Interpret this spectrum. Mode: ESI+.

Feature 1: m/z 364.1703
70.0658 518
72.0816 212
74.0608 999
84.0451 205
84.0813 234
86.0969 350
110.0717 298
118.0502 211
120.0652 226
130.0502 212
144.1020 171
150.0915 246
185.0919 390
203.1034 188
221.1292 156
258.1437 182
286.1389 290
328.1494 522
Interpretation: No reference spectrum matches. No formula scored well. Precursor loses 2 H2O to 328.1494. Fragments with one fitting formula: 150.0915 C9H12NO+, 144.1020 C7H14NO2+, 130.0502 C5H8NO3+, 118.0502 C4H8NO3+, 110.0717 C5H8N3+, 86.0969 C5H12N+, 84.0813 C5H10N+. Commonly read as 110.0717 (histidine immonium), 86.0969 (leucine or isoleucine immonium), 84.0813 (lysine or pipecolate immonium), though other structures fit. Observed at 4.0 min.

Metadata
Study organism: Streptomyces
MS platform: Q Exactive
This injection: genotype: wild type; extract: methanol; medium: SY
Title: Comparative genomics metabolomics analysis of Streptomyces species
